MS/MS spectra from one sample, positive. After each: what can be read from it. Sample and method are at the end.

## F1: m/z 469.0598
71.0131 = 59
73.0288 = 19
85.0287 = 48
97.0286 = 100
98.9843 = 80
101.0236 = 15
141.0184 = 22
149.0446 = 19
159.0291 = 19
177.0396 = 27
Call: Small ions: 159.0291 C6H7O5+, 101.0236 C4H5O3+, 97.0286 C5H5O2+, 85.0287 C4H5O2+, 73.0288 C3H5O2+, 71.0131 C3H3O2+. Candidate ion formulas, none certain: C12H22O17P+ (score 0.31, explains 97%); C17H18NaO14+ (score 0.10, explains 100%). RT 3.4 min.

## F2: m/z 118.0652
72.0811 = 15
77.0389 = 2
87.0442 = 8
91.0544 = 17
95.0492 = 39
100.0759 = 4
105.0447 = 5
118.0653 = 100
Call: The ion is C8H8N+. This ion alone may not settle the call. RT 3.8 min.

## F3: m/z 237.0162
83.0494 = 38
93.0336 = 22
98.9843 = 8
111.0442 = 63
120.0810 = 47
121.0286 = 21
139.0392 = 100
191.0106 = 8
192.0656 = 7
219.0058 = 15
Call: Mass differences fit H2O to 219.0058, H3PO4 to 139.0392. Small ions: 139.0392 C7H7O3+, 111.0442 C6H7O2+, 93.0336 C6H5O+, 83.0494 C5H7O+. RT 3.7 min.

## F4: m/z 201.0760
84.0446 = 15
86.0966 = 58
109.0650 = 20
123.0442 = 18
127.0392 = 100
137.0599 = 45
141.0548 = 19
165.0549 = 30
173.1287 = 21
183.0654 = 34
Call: Mass differences fit H2O to 183.0654, 2 H2O to 165.0549, C2H4O2 to 141.0548, CH2O2 + H2O to 137.0599. Small ions: 141.0548 C7H9O3+, 127.0392 C6H7O3+, 123.0442 C7H7O2+, 109.0650 C7H9O+, 84.0446 C4H6NO+. RT 3.1 min.

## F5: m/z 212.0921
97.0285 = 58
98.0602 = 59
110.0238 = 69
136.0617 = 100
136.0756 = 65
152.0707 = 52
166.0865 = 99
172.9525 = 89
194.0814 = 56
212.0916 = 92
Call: The ion is C10H14NO4+. RT 3.2 min.
Assigned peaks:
  212.0916 precursor
  194.0814 C10H12NO3+ loss of H2O
  166.0865 C9H12NO2+ loss of CH2O2
  152.0707 C8H10NO2+ loss of C2H4O2
  136.0756 C8H10NO+ loss of C2H4O3
  110.0238 C5H4NO2+
  98.0602 C5H8NO+
  97.0285 C5H5O2+

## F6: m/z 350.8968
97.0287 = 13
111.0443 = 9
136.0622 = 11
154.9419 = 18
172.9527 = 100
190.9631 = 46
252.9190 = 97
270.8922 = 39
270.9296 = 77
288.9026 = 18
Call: Likely inorganic or metal-containing ion. RT 3.5 min.

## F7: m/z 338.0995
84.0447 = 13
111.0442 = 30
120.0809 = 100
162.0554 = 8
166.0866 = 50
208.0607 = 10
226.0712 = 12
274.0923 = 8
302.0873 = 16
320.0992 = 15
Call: Small ions: 120.0809 C8H10N+, 111.0442 C6H7O2+, 84.0447 C4H6NO+. Possible markers: 120.0809 (phenylalanine immonium). Candidate ion formulas, none certain: C12H21NO8P+ (score 0.15, explains 94%). RT 3.7 min.

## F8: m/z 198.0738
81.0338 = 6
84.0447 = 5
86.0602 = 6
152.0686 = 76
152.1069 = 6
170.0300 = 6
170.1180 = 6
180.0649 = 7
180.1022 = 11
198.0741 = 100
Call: Best ion formula, uncertain: C7H13NNaO4+. A better scan would help confirm this. RT 2.9 min.
Possible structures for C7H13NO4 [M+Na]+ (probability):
  2-aminoheptanedioic acid, NC(CCCCC(=O)O)C(=O)O (9%)
  2-[[(1R)-1-carboxyethyl]amino]butanoic acid, CCC(NC(C)C(=O)O)C(=O)O (3%)
  other (88%)
Assigned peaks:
  198.0741 precursor
  152.0686 C6H11NNaO2+ loss of CH2O2
  86.0602 C4H8NO+
  84.0447 C4H6NO+
  81.0338 C5H5O+

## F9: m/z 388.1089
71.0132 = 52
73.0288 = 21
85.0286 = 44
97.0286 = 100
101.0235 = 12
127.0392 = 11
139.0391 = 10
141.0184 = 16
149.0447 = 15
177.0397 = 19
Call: Tentatively Digalacturonate, O=C(O)C1OC(OC2C(C(=O)O)OC(O)C(O)C2O)C(O)C(O)C1O or a related isomer (C12H18O13, [M+NH4]+). RT 3.4 min.
Possible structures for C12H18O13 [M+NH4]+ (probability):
  O=CC(O)C(O)C(O)C(O)C(=O)OC(C=O)C(O)C(O)C(O)C(=O)O (23%)
  Digalacturonate, O=C(O)C1OC(OC2C(C(=O)O)OC(O)C(O)C2O)C(O)C(O)C1O (17%)
  other (60%)
Assigned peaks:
  177.0397 C6H9O6+
  149.0447 C5H9O5+
  141.0184 C6H5O4+
  139.0391 C7H7O3+
  127.0392 C6H7O3+
  101.0235 C4H5O3+
  97.0286 C5H5O2+
  85.0286 C4H5O2+
  73.0288 C3H5O2+
  71.0132 C3H3O2+

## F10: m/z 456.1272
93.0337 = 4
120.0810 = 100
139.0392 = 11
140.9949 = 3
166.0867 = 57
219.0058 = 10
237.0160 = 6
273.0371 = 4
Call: Small ions: 139.0392 C7H7O3+, 120.0810 C8H10N+. Possible markers: 120.0810 (phenylalanine immonium). Candidate ion formulas, none certain: C21H23NNaO9+ (score 0.46, explains 100%); C16H27NO12P+ (score 0.44, explains 100%). RT 3.7 min.

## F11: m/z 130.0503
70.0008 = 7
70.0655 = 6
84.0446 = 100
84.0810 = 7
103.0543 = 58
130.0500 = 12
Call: Tentatively Pyroglutamic acid, O=C1CCC(C(=O)O)N1 (C5H7NO3, [M+H]+). RT 3.8 min.
Possible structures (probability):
  Pyroglutamic acid, O=C1CCC(C(=O)O)N1 as [M+H]+ (68%)
  glutamic acid, NC(CCC(=O)O)C(=O)O as [M+H-H2O]+ (9%)
  other (23%)
Assigned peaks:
  130.0500 precursor
  84.0446 C4H6NO+ loss of CH2O2

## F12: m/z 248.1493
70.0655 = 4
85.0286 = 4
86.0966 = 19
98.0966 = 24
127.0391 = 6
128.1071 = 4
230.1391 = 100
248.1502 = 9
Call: A weak lead: CAR 4:0;O, C11H21NO5, [M+H]+. RT 2.2 min.
Assigned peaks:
  248.1502 precursor
  230.1391 C11H20NO4+ loss of H2O
  127.0391 C6H7O3+
  98.0966 C6H12N+
  86.0966 C5H12N+

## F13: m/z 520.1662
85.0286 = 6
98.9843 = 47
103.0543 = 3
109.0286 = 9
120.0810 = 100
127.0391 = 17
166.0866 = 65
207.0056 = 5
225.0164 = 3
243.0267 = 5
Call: Small ions: 127.0391 C6H7O3+, 120.0810 C8H10N+, 109.0286 C6H5O2+, 85.0286 C4H5O2+. Possible markers: 120.0810 (phenylalanine immonium). RT 3.7 min.

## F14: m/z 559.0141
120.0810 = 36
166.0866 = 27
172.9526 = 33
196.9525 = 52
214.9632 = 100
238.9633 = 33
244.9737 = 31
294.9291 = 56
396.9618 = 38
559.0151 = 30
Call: Likely inorganic or metal-containing ion. RT 3.7 min.

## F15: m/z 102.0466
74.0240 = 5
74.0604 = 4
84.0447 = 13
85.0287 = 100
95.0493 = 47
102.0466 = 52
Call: Not annotated. RT 3.5 min.

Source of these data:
Source: Solanum lycopersicum
MS platform: Q Exactive
Preparation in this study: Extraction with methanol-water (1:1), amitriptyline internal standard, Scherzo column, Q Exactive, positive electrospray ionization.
Sample: method: Scherzo column, positive ESI, Q Exactive; material: Seed; extract: methanol-water (1:1)
Title: Tomato Endophyte Positive Mode
Keywords: Tomato, Endophyte
